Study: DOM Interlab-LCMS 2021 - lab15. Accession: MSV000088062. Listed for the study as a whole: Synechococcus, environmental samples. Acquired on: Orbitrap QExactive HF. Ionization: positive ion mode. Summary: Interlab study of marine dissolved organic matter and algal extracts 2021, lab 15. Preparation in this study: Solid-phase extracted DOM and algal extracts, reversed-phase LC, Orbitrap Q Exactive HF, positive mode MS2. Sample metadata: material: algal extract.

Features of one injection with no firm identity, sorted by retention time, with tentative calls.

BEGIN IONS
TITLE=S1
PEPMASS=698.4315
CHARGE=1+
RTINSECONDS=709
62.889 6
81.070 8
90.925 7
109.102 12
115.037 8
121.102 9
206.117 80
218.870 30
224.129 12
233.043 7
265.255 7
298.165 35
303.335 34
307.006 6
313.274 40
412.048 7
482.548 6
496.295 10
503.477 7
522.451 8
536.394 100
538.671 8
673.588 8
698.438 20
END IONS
Small ions: 121.102 C9H13+, 109.102 C8H13+, 81.070 C6H9+.

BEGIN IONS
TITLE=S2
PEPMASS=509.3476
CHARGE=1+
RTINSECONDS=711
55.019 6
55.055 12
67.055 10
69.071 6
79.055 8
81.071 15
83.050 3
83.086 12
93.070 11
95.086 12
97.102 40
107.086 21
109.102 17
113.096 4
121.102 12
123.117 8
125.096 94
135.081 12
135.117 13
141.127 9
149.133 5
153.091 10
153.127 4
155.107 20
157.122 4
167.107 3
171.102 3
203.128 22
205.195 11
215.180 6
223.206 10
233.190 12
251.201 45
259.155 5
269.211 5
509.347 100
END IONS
Ion formula probably C29H49O7+.
Fragment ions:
- m/z 509.347 precursor
- m/z 269.211 C16H29O3+
- m/z 259.155 C13H23O5+
- m/z 251.201 C16H27O2+
- m/z 233.190 C16H25O+
- m/z 223.206 C15H27O+
- m/z 215.180 C16H23+
- m/z 205.195 C15H25+
- m/z 203.128 C10H19O4+
- m/z 157.122 C9H17O2+
- m/z 155.107 C9H15O2+
- m/z 153.127 C10H17O+
- m/z 153.091 C9H13O2+
- m/z 149.133 C11H17+
- m/z 141.127 C9H17O+
- m/z 135.117 C10H15+
- m/z 135.081 C9H11O+
- m/z 125.096 C8H13O+
- m/z 123.117 C9H15+
- m/z 121.102 C9H13+
- m/z 113.096 C7H13O+
- m/z 109.102 C8H13+
- m/z 107.086 C8H11+
- m/z 97.102 C7H13+
- m/z 95.086 C7H11+
- m/z 93.070 C7H9+
- m/z 83.086 C6H11+
- m/z 81.071 C6H9+
- m/z 79.055 C6H7+
- m/z 69.071 C5H9+
- m/z 67.055 C5H7+
- m/z 55.055 C4H7+
- m/z 55.019 C3H3O+

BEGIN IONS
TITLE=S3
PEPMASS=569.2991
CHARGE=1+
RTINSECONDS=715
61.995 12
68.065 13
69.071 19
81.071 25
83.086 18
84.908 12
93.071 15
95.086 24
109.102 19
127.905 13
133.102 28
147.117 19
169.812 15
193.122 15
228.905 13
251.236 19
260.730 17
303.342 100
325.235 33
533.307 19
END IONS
Small ions: 147.117 C11H15+, 133.102 C10H13+, 109.102 C8H13+, 95.086 C7H11+, 93.071 C7H9+, 81.071 C6H9+.

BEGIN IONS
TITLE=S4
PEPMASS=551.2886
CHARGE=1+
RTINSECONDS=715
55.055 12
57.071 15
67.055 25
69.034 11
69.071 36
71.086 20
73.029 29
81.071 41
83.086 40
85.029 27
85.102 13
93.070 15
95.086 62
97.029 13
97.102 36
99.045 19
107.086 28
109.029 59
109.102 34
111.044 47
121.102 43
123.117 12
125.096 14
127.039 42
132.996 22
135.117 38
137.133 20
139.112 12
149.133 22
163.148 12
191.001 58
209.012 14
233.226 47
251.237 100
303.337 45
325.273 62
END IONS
Small ions: 163.148 C12H19+, 149.133 C11H17+, 139.112 C9H15O+, 137.133 C10H17+, 135.117 C10H15+, 127.039 C6H7O3+, 125.096 C8H13O+, 123.117 C9H15+, 121.102 C9H13+, 111.044 C6H7O2+, 109.102 C8H13+, 109.029 C6H5O2+, 107.086 C8H11+, 99.045 C5H7O2+, 97.102 C7H13+, 97.029 C5H5O2+, 95.086 C7H11+, 93.070 C7H9+, 85.029 C4H5O2+, 83.086 C6H11+, 81.071 C6H9+, 73.029 C3H5O2+.

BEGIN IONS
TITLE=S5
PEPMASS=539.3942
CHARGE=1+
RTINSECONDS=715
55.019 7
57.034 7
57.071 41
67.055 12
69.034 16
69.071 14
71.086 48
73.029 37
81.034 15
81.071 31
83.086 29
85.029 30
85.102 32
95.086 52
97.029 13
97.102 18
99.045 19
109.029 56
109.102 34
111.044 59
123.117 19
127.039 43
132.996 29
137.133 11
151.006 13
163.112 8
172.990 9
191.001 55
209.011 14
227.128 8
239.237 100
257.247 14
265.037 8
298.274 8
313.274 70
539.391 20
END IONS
Tentative formulas, best first: C31H55O7+ (score 0.81, explains 85%). If right, neutral C31H54O7, [M+H]+. Assuming C31H55O7+: main product ions: 313.274 C19H37O3+, 257.247 C16H33O2+, 239.237 C16H31O+, 227.128 C12H19O4+, 163.112 C11H15O+, 137.133 C10H17+, 127.039 C6H7O3+, 123.117 C9H15+, 111.044 C6H7O2+, 109.102 C8H13+, 109.029 C6H5O2+, 99.045 C5H7O2+, 97.102 C7H13+, 97.029 C5H5O2+, 95.086 C7H11+, 85.102 C6H13+, 85.029 C4H5O2+, 83.086 C6H11+, 81.071 C6H9+, 81.034 C5H5O+, 73.029 C3H5O2+, 71.086 C5H11+, 69.071 C5H9+, 69.034 C4H5O+, 67.055 C5H7+, 57.071 C4H9+, 57.034 C3H5O+, 55.019 C3H3O+.

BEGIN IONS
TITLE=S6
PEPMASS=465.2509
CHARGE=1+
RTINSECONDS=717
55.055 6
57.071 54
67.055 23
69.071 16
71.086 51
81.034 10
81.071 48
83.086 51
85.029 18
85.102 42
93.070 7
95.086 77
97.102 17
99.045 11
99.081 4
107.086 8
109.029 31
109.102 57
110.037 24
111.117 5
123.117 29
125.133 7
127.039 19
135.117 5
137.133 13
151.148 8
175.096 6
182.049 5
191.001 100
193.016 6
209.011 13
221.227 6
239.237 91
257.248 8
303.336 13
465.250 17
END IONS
Small ions: 151.148 C11H19+, 137.133 C10H17+, 135.117 C10H15+, 127.039 C6H7O3+, 125.133 C9H17+, 123.117 C9H15+, 111.117 C8H15+, 109.102 C8H13+, 109.029 C6H5O2+, 107.086 C8H11+, 99.045 C5H7O2+, 97.102 C7H13+, 95.086 C7H11+, 93.070 C7H9+, 85.102 C6H13+, 85.029 C4H5O2+, 83.086 C6H11+, 81.071 C6H9+, 81.034 C5H5O+, 71.086 C5H11+, 67.055 C5H7+.

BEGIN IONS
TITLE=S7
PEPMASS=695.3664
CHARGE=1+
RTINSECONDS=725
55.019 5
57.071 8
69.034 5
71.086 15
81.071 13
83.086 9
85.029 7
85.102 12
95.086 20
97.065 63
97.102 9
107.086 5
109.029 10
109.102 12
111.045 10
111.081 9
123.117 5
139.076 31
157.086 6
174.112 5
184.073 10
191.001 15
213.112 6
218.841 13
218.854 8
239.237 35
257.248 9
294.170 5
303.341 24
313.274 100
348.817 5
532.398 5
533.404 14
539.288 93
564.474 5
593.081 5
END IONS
Small ions: 123.117 C9H15+, 111.081 C7H11O+, 111.045 C6H7O2+, 109.102 C8H13+, 109.029 C6H5O2+, 97.102 C7H13+, 97.065 C6H9O+, 95.086 C7H11+, 85.102 C6H13+, 85.029 C4H5O2+, 83.086 C6H11+, 81.071 C6H9+. Tentative formulas, best first: C33H59O13S+ (score 0.48, explains 87%).

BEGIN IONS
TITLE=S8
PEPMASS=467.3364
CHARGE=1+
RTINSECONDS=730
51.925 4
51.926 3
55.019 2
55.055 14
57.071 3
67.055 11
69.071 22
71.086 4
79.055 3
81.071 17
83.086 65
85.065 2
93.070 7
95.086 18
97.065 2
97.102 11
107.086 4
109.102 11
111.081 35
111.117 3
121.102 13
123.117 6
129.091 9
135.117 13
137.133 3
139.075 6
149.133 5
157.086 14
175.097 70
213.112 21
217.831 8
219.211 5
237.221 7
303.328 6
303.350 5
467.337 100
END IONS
Ion formula probably C27H47O6+.
Fragment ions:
- m/z 467.337 precursor
- m/z 237.221 C16H29O+
- m/z 219.211 C16H27+
- m/z 213.112 C11H17O4+
- m/z 175.097 C8H15O4+
- m/z 157.086 C8H13O3+
- m/z 149.133 C11H17+
- m/z 139.075 C8H11O2+
- m/z 137.133 C10H17+
- m/z 135.117 C10H15+
- m/z 129.091 C7H13O2+
- m/z 123.117 C9H15+
- m/z 121.102 C9H13+
- m/z 111.081 C7H11O+
- m/z 109.102 C8H13+
- m/z 107.086 C8H11+
- m/z 97.102 C7H13+
- m/z 95.086 C7H11+
- m/z 93.070 C7H9+
- m/z 83.086 C6H11+
- m/z 81.071 C6H9+
- m/z 79.055 C6H7+
- m/z 71.086 C5H11+
- m/z 69.071 C5H9+
- m/z 67.055 C5H7+
- m/z 57.071 C4H9+
- m/z 55.055 C4H7+

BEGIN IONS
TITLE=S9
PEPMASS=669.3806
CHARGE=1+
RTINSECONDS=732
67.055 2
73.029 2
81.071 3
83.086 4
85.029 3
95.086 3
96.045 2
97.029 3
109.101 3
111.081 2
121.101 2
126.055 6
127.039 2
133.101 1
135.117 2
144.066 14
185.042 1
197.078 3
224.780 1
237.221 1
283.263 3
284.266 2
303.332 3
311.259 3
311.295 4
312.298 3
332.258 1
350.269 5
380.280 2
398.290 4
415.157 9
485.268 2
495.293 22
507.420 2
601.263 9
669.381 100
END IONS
Small ions: 144.066 C6H10NO3+, 135.117 C10H15+, 133.101 C10H13+, 127.039 C6H7O3+, 126.055 C6H8NO2+, 121.101 C9H13+, 111.081 C7H11O+, 109.101 C8H13+, 97.029 C5H5O2+, 96.045 C5H6NO+, 95.086 C7H11+, 85.029 C4H5O2+, 83.086 C6H11+, 81.071 C6H9+, 73.029 C3H5O2+, 67.055 C5H7+.

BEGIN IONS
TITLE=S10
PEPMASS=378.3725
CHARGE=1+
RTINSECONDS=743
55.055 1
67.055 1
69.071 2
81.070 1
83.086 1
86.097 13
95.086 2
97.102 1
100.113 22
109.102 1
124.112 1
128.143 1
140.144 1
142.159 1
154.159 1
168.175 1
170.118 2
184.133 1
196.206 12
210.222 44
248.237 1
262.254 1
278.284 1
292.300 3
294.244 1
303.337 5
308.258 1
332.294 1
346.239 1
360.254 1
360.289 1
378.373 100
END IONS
Ion formula probably C25H48NO+.
Fragment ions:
- m/z 378.373 precursor
- m/z 292.300 C20H38N+ (loss of C5H10O)
- m/z 210.222 C14H28N+ (loss of C11H20O)
- m/z 196.206 C13H26N+ (loss of C12H22O)
- m/z 100.113 C6H14N+
- m/z 86.097 C5H12N+

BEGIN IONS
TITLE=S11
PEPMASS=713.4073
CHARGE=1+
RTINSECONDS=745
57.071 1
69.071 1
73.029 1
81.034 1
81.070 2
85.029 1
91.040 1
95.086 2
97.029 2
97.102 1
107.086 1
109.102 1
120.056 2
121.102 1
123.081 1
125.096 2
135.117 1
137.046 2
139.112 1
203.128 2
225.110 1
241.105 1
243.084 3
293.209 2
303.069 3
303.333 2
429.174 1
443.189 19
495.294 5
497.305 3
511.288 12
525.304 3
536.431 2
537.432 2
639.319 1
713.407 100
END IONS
C35H62NaO13+; most likely C35H62O13 as [M+Na]+. No structure assigned.
Fragment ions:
- m/z 713.407 precursor
- m/z 525.304 C26H46NaO9+ (loss of C9H16O4)
- m/z 511.288 C25H44NaO9+
- m/z 495.294 C25H44NaO8+
- m/z 443.189 C19H32NaO10+
- m/z 429.174 C18H30NaO10+
- m/z 303.069 C10H16NaO9+
- m/z 293.209 C16H30NaO3+
- m/z 243.084 C9H16NaO6+
- m/z 241.105 C10H18NaO5+
- m/z 225.110 C10H18NaO4+
- m/z 203.128 C10H19O4+
- m/z 139.112 C9H15O+
- m/z 135.117 C10H15+
- m/z 125.096 C8H13O+
- m/z 123.081 C8H11O+
- m/z 121.102 C9H13+
- m/z 109.102 C8H13+
- m/z 107.086 C8H11+
- m/z 97.102 C7H13+
- m/z 97.029 C5H5O2+
- m/z 95.086 C7H11+
- m/z 91.040 C3H7O3+
- m/z 85.029 C4H5O2+
- m/z 81.070 C6H9+
- m/z 81.034 C5H5O+
- m/z 73.029 C3H5O2+
- m/z 69.071 C5H9+
- m/z 57.071 C4H9+

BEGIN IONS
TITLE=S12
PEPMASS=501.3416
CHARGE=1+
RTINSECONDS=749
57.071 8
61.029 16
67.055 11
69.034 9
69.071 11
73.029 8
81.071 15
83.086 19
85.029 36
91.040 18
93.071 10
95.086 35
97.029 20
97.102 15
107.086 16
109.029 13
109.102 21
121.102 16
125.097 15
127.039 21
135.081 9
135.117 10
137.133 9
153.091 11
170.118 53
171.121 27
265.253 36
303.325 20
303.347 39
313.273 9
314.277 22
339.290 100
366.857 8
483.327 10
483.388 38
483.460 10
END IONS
Ion formula probably C27H49O8+.
Fragment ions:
- m/z 339.290 C21H39O3+ (loss of C6H10O5)
- m/z 265.253 C18H33O+
- m/z 153.091 C9H13O2+
- m/z 137.133 C10H17+
- m/z 135.117 C10H15+
- m/z 135.081 C9H11O+
- m/z 127.039 C6H7O3+
- m/z 125.097 C8H13O+
- m/z 121.102 C9H13+
- m/z 109.102 C8H13+
- m/z 109.029 C6H5O2+
- m/z 107.086 C8H11+
- m/z 97.102 C7H13+
- m/z 97.029 C5H5O2+
- m/z 95.086 C7H11+
- m/z 93.071 C7H9+
- m/z 91.040 C3H7O3+
- m/z 85.029 C4H5O2+
- m/z 83.086 C6H11+
- m/z 81.071 C6H9+
- m/z 73.029 C3H5O2+
- m/z 69.071 C5H9+
- m/z 69.034 C4H5O+
- m/z 67.055 C5H7+
- m/z 61.029 C2H5O2+
- m/z 57.071 C4H9+

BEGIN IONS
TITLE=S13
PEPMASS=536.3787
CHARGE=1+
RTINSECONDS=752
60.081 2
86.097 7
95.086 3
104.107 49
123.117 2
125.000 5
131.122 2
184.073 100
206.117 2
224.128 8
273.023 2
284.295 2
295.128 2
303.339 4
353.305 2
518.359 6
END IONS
Small ions: 104.107 C5H14NO+, 86.097 C5H12N+.

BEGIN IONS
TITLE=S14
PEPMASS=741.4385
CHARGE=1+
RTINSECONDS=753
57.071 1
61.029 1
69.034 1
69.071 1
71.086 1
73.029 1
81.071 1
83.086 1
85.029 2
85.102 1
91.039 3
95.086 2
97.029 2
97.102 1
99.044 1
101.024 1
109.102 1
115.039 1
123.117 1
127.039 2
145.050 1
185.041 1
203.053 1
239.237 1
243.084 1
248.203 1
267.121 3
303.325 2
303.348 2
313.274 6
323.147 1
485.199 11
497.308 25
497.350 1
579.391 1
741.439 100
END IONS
C37H66NaO13+; most likely C37H66O13 as [M+Na]+. No structure assigned.
Fragment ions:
- m/z 741.439 precursor
- m/z 579.391 C33H55O8+ (loss of C4H11NaO5)
- m/z 497.308 C25H46NaO8+
- m/z 485.199 C21H34NaO11+
- m/z 323.147 C15H24NaO6+
- m/z 313.274 C19H37O3+
- m/z 267.121 C12H20NaO5+
- m/z 243.084 C9H16NaO6+
- m/z 239.237 C16H31O+
- m/z 127.039 C6H7O3+
- m/z 109.102 C8H13+
- m/z 97.029 C5H5O2+
- m/z 95.086 C7H11+
- m/z 91.039 C3H7O3+
- m/z 85.029 C4H5O2+
- m/z 73.029 C3H5O2+
- m/z 71.086 C5H11+
- m/z 61.029 C2H5O2+

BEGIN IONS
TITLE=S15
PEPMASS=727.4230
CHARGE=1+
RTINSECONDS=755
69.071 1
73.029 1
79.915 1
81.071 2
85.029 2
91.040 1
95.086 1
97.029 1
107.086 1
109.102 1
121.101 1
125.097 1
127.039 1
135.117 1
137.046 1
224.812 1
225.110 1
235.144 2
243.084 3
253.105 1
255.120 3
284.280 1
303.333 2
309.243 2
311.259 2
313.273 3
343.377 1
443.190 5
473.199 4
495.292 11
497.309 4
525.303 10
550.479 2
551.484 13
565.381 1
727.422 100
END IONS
Small ions: 137.046 C5H5N4O+, 135.117 C10H15+, 127.039 C6H7O3+, 125.097 C8H13O+, 121.101 C9H13+, 109.102 C8H13+, 107.086 C8H11+, 97.029 C5H5O2+, 95.086 C7H11+, 91.040 C3H7O3+, 85.029 C4H5O2+, 81.071 C6H9+, 69.071 C5H9+.

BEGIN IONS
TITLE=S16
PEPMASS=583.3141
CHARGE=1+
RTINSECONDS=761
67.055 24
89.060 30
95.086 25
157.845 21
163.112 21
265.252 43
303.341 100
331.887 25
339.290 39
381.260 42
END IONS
Ion formula probably C27H51O11S+.
